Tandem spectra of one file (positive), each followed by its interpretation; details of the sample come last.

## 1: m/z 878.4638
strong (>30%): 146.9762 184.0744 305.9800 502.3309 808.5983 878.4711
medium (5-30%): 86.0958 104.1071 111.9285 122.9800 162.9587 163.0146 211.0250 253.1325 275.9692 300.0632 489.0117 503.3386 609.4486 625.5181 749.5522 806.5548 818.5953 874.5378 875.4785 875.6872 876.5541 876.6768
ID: By mass alone: 104.1071 C5H14NO+, 86.0958 C5H12N+. Possible markers: 104.1071 (choline). No confident formula. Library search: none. Retention time: 844 s.

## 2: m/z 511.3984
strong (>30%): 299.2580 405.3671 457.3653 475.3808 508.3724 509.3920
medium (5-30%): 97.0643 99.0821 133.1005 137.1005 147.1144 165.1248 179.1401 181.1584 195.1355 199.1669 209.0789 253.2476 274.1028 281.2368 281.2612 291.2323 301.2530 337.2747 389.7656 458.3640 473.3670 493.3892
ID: Mass differences fit 3 H2O to 457.3653. By mass alone: 133.1005 C10H13+, 97.0643 C6H9O+. No confident formula. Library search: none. Retention time: 589 s.

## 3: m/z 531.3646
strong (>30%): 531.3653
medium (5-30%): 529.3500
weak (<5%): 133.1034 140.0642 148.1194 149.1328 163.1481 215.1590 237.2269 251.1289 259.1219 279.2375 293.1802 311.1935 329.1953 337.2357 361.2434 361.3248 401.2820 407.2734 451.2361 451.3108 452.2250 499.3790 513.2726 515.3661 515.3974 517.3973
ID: Ion formula probably C30H52NaO6+. This scan alone may not settle the call. Retention time: 558 s.

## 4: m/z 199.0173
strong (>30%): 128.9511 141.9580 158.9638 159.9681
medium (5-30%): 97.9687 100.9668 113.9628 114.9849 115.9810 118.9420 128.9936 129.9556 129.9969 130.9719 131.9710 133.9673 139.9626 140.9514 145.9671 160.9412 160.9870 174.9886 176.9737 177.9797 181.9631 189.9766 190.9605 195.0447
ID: Reads as inorganic or metal-containing ion. Retention time: 900 s.

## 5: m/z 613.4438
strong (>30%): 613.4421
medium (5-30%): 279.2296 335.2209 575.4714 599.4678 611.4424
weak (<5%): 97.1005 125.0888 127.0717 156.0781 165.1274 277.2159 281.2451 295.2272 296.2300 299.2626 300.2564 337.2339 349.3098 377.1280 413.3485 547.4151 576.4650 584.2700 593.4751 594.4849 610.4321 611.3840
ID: Ion formula probably C36H62NaO6+. This scan alone may not settle the call. Retention time: 628 s.

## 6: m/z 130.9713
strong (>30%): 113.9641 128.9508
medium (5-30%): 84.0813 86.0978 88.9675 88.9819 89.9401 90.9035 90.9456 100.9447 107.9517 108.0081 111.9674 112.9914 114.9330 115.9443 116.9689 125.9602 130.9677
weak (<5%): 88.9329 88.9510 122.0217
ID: Reads as inorganic or metal-containing ion. Retention time: 898 s.

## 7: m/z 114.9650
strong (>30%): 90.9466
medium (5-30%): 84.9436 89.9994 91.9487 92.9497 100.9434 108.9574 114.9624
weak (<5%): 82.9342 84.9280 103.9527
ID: Reads as inorganic or metal-containing ion. Retention time: 898 s.

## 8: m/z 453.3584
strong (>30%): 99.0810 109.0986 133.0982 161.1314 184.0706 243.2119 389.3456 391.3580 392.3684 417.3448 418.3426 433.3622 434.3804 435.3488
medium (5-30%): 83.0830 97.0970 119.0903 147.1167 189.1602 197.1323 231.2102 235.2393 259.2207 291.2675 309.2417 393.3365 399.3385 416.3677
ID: Mass differences fit C2H4O2 to 393.3365. By mass alone: 147.1167 C11H15+. No confident formula. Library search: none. Retention time: 567 s.

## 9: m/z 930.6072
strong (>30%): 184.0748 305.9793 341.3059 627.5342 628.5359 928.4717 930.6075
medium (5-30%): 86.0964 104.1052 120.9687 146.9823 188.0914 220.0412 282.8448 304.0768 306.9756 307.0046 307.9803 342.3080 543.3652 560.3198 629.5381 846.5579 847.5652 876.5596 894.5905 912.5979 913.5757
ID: Likely formula C49H88NO13P ([M+H]+, ion C49H89NO13P+). Likely class: Glycerophospholipids. Retention time: 791 s.
Peaks: m/z 86.0964 C5H12N+; m/z 120.9687 C2H2O4P+; m/z 184.0748 C12H10NO+; m/z 188.0914 C8H14NO4+; m/z 307.9803 C8H7NO10P+; m/z 341.3059 C21H41O3+; m/z 543.3652 C26H56O9P+; m/z 560.3198 C24H51NO11P+; m/z 627.5342 C41H71O4+; m/z 846.5579 C45H83O12P+•; m/z 876.5596 C45H83NO13P+ (C4H6 lost); m/z 912.5979 C49H87NO12P+ (H2O lost); m/z 930.6075 precursor
Chance of each structure for C49H88NO13P [M+H]+: 0.28 CCCCCC=CCC=CCC=CCC=CCCCC(=O)OC(COC(=O)CCCCCCCCCCCCCCCCC)COP(=O)(O)OCCNCC1(O)OCC(O)C(O)C1O; 0.72 other

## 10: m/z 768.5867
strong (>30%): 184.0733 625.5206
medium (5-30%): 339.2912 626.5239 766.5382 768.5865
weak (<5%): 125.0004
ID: Likely the lipid PC O-36:4 (C44H82NO7P, [M+H]+). Retention time: 788 s.
Peaks: m/z 125.0004 C2H6O4P+; m/z 184.0733 C5H15NO4P+; m/z 625.5206 C41H69O4+; m/z 768.5865 precursor

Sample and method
Sample origin: Homo sapiens
Acquired on: maXis 4G
Preparation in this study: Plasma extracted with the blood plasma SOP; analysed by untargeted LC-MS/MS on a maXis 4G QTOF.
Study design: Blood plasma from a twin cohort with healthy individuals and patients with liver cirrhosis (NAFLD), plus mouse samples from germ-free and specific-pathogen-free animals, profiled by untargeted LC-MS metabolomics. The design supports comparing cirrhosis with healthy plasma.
Clinical group: liver cirrhosis
Material: blood plasma
Project: Nobel twin study blood plasma
Repository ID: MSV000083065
